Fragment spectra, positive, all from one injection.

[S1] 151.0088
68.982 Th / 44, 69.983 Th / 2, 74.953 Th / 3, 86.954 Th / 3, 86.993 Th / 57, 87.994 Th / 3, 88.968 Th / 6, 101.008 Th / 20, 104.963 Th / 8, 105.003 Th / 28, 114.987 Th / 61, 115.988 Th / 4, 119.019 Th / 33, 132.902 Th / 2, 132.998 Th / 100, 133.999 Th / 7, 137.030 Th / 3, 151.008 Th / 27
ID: Likely magnesium adduct ion: MgC2H7O6+. RT = 29 s

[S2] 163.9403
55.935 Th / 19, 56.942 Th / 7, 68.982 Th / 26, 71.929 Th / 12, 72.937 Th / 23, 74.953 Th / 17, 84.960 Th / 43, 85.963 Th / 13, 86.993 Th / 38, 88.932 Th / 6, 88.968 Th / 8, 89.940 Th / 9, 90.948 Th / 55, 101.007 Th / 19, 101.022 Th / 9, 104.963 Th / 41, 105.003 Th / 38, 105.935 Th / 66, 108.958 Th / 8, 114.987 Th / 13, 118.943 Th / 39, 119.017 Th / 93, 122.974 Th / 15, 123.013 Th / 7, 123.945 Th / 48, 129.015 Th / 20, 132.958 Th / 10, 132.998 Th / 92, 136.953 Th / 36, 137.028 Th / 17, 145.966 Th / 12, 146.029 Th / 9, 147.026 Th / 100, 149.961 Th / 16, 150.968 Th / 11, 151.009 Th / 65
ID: Likely inorganic or metal-containing ion. RT = 28 s

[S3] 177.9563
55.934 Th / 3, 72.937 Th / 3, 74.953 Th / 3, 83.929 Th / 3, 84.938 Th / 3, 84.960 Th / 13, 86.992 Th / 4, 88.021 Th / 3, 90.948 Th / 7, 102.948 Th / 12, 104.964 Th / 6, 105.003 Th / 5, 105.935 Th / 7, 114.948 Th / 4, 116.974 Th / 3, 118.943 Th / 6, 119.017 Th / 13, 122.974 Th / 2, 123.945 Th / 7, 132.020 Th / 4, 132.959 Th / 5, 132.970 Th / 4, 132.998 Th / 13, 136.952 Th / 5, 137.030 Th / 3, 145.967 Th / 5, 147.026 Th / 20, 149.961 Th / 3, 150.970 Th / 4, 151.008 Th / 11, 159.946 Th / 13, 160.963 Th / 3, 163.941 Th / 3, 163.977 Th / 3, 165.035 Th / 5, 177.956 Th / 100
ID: Likely inorganic or metal-containing ion. RT = 29 s

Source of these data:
Organism: Mus musculus
Acquired on: Q Exactive HF
Study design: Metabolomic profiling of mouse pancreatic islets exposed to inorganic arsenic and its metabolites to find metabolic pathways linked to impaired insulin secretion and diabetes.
Material: pancreatic islets
Data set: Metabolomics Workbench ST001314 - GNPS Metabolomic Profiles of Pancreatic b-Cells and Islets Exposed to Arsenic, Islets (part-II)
